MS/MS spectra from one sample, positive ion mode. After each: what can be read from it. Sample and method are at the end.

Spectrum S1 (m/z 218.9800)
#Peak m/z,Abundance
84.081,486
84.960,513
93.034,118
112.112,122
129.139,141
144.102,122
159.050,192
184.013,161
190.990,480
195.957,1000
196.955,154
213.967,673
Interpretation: Reads as inorganic or metal-containing ion. A better scan would help confirm this. Estimated probability 0.78. It comes off at 13 s.

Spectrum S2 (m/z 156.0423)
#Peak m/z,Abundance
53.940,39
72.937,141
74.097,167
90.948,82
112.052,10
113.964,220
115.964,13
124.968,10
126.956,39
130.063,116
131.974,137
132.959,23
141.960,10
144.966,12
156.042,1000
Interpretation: Reads as inorganic or metal-containing ion. A better scan would help confirm this. Estimated probability 0.78. It comes off at 63 s.

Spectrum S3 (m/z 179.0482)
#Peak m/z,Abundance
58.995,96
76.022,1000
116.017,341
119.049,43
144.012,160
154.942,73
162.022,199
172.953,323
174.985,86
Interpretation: Likely Cys-gly, NC(CS)C(=O)NCC(=O)O or a close isomer (C5H10N2O3S, [M+H]+). Estimated probability 0.89. It comes off at 22 s.
Ranked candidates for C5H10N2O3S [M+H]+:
0.89 Cys-gly, NC(CS)C(=O)NCC(=O)O
0.11 something else
Annotated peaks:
162.022 = C5H8NO3S+ (NH3 lost)
144.012 = C5H6NO2S+ (H2O + NH3 lost)
116.017 = C4H6NOS+ (CH5NO2 lost)
76.022 = C2H6NS+ (C3H5NO3 lost)
58.995 = C2H3S+ (C3H8N2O3 lost)

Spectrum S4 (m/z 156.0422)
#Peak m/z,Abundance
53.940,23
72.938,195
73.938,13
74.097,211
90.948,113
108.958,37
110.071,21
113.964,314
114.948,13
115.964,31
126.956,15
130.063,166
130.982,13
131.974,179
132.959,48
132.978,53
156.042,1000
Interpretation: Reads as inorganic or metal-containing ion. A better scan would help confirm this. Estimated probability 0.78. It comes off at 33 s.

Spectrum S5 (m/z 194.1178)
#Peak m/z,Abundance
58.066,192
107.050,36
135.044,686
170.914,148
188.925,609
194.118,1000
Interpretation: Tentatively (4-carboxyphenyl)methyl-trimethylazanium, C[N+](C)(C)Cc1ccc(C(=O)O)cc1 or a related isomer (C11H16NO2, [M]+). Estimated probability 0.52. It comes off at 37 s.
Ranked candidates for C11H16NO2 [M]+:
0.43 (4-carboxyphenyl)methyl-trimethylazanium, C[N+](C)(C)Cc1ccc(C(=O)O)cc1
0.03 (3-carboxyphenyl)methyl-trimethylazanium, C[N+](C)(C)Cc1cccc(C(=O)O)c1
0.54 something else
Annotated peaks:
194.118 = C11H16NO2+ (precursor)
135.044 = C8H7O2+ (C3H9N lost)
107.050 = C7H7O+ (C4H9NO lost)
58.066 = C3H8N+ (C8H8O2 lost)

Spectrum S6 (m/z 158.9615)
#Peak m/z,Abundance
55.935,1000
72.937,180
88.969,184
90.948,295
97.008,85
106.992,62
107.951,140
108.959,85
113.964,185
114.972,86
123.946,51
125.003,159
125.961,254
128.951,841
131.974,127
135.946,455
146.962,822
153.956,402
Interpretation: Reads as inorganic or metal-containing ion. Estimated probability 0.80. It comes off at 33 s.

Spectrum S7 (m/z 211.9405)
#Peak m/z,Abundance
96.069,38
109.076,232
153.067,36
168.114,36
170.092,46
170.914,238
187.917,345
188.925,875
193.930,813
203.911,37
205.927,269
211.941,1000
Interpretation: Reads as inorganic or metal-containing ion. Estimated probability 0.80. It comes off at 23 s.

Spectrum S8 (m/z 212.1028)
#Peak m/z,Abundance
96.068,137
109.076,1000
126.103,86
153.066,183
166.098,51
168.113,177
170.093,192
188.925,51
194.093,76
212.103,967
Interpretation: [M+H]+ of C9H13N3O3, probably N-Acetyl-3-methylhistidine, CC(=O)NC(Cc1cncn1C)C(=O)O. Estimated probability 0.71. It comes off at 14 s.
Ranked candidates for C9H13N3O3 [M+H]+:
0.71 N-Acetyl-3-methylhistidine, CC(=O)NC(Cc1cncn1C)C(=O)O
0.07 N-Acetyl-1-methyl-histidine, CC(=O)NC(Cc1cn(C)cn1)C(=O)O
0.22 something else
Annotated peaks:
212.103 = C9H14N3O3+ (precursor)
194.093 = C9H12N3O2+ (H2O lost)
170.093 = C7H12N3O2+ (C2H2O lost)
168.113 = C8H14N3O+ (CO2 lost)
166.098 = C8H12N3O+ (CH2O2 lost)
153.066 = C7H9N2O2+ from *C(Cc1cncn1C)C(=O)O
126.103 = C6H12N3+ (C3H2O3 lost)
109.076 = C6H9N2+ (C3H5NO3 lost)

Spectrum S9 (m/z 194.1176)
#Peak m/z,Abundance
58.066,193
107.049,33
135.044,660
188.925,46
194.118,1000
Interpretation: [M]+ of C11H16NO2; best candidate, uncertain: (4-carboxyphenyl)methyl-trimethylazanium, C[N+](C)(C)Cc1ccc(C(=O)O)cc1. Estimated probability 0.58. It comes off at 2 s.
Ranked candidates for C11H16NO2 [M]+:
0.58 (4-carboxyphenyl)methyl-trimethylazanium, C[N+](C)(C)Cc1ccc(C(=O)O)cc1
0.06 (3-carboxyphenyl)methyl-trimethylazanium, C[N+](C)(C)Cc1cccc(C(=O)O)c1
0.36 something else
Annotated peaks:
194.118 = C11H16NO2+ (precursor)
135.044 = C8H7O2+ (C3H9N lost)
107.049 = C7H7O+ (C4H9NO lost)
58.066 = C3H8N+ (C8H8O2 lost)

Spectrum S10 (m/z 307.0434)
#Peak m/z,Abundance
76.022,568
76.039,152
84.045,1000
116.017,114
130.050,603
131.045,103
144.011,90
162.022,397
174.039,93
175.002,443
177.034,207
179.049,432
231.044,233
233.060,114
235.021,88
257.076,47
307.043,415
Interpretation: Precursor loses C5H8O4 to 175.002. No confident formula. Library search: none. It comes off at 26 s.

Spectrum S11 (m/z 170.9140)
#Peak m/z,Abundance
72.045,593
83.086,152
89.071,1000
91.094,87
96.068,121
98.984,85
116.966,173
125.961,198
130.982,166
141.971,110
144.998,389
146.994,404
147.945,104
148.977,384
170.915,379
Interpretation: No confident formula. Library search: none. It comes off at 24 s.

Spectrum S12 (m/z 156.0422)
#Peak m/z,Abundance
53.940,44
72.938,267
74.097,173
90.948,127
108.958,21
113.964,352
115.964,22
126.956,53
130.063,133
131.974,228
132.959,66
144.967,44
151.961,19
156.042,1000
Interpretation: Reads as inorganic or metal-containing ion. A better scan would help confirm this. Estimated probability 0.78. It comes off at 2 s.

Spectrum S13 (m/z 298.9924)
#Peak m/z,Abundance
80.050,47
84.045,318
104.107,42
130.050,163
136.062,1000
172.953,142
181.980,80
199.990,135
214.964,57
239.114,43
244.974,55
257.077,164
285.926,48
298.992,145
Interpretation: No confident formula. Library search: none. It comes off at 17 s.

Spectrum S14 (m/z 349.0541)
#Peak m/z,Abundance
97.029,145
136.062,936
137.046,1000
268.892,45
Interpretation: [M+H]+ of C10H13N4O8P; best candidate, uncertain: Inosine-5'-monophosphate, O=c1nc[nH]c2c1ncn2C1OC(COP(=O)(O)O)C(O)C1O. This ion alone may not settle the call. Estimated probability 0.67. It comes off at 19 s.
Annotated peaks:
137.046 = C5H5N4O+
97.029 = C5H5O2+

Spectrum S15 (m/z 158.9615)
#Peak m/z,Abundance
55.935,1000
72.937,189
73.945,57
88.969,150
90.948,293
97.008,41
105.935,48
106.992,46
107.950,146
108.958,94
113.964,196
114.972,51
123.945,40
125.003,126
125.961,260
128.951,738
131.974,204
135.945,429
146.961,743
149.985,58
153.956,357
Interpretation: Reads as inorganic or metal-containing ion. Estimated probability 0.80. It comes off at 3 s.

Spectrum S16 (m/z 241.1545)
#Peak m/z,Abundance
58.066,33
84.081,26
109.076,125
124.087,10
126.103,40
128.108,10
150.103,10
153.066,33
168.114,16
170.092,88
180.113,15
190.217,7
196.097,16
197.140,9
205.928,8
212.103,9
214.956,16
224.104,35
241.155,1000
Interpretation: Best ion formula, uncertain: C12H21N2O3+. A better scan would help confirm this. Estimated probability 0.83. It comes off at 20 s.
Ranked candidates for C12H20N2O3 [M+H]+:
0.09 6-amino-2-(hex-5-ynoylamino)hexanoic acid, C#CCCCC(=O)NC(CCCCN)C(=O)O
0.04 O=C(NC1(C(=O)O)CCCC1)C1CCCCN1
0.87 something else
Annotated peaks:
241.155 = C12H21N2O3+ (precursor)
196.097 = C10H14NO3+ (C2H7N lost)
153.066 = C7H9N2O2+ (C5H12O lost)
109.076 = C6H9N2+ (C6H12O3 lost)
84.081 = C5H10N+ (C7H11NO3 lost)
58.066 = C3H8N+ (C9H13NO3 lost)

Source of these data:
Species: Mus musculus
Instrument: Q Exactive
Study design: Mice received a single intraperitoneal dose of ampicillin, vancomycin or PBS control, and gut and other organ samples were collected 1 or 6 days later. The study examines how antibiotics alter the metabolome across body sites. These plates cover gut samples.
Extract: methanol-water (1:1)
Material: esophagus
Method: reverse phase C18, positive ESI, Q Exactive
Data set: ABX 3D Mouse Plates 1-16
Tags: 3DMouse
